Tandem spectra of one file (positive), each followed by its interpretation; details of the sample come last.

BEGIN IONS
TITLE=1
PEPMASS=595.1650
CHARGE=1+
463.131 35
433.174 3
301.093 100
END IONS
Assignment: Best ion formula, uncertain: C27H31O15+. This scan alone may not settle the call. Observed at 47.2 min. Collision energy 35.
Ranked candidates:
- Cyanidin-3-O-rutinoside, CC1OC(OCC2OC(Oc3cc4c(O)cc(O)cc4[o+]c3-c3ccc(O)c(O)c3)C(O)C(O)C2O)C(O)C(O)C1O as [M]+ (0.21)
- kaempferol-3-O-rutinoside, CC1OC(OCC2OC(Oc3c(-c4ccc(O)cc4)oc4cc(O)cc(O)c4c3=O)C(O)C(O)C2O)C(O)C(O)C1O as [M+H]+ (0.03)
- CC1OC(OCC2OCC(O)C(O)C2O)C(O)C(O)C1Oc1c(-c2ccc(O)c(O)c2)oc2cc(O)cc(O)c2c1=O as [M+H]+ (0.03)
- none of these (0.73)
Peaks:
- 301.093 = C13H17O8+

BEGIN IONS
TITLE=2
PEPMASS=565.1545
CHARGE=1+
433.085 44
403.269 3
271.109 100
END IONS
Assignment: Best ion formula, uncertain: C26H29O14+. This scan alone may not settle the call. Some main peaks are unassigned, so the spectrum may be mixed. Observed at 47.2 min. Collision energy 35.

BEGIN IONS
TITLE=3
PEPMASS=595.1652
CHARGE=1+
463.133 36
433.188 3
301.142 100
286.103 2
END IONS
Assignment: Best ion formula, uncertain: C27H31O15+. This scan alone may not settle the call. Observed at 47.2 min. Collision energy 35.
Ranked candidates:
- Cyanidin-3-O-rutinoside, CC1OC(OCC2OC(Oc3cc4c(O)cc(O)cc4[o+]c3-c3ccc(O)c(O)c3)C(O)C(O)C2O)C(O)C(O)C1O as [M]+ (0.21)
- kaempferol-3-O-rutinoside, CC1OC(OCC2OC(Oc3c(-c4ccc(O)cc4)oc4cc(O)cc(O)c4c3=O)C(O)C(O)C2O)C(O)C(O)C1O as [M+H]+ (0.03)
- CC1OC(OCC2OCC(O)C(O)C2O)C(O)C(O)C1Oc1c(-c2ccc(O)c(O)c2)oc2cc(O)cc(O)c2c1=O as [M+H]+ (0.03)
- none of these (0.73)
Peaks:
- 301.142 = C18H21O4+

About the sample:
Listed for the study as a whole: Petroselinum crispum, blank sample
MS platform: LTQ-FT (Thermo Fisher Scientific)
Run details: organism: Petroselinum crispum; treatment: cultivation shelf grown, 15N labeled; cultivar: Paramount; tissue: shoot
Project: LC-MS analysis of parsley
Repository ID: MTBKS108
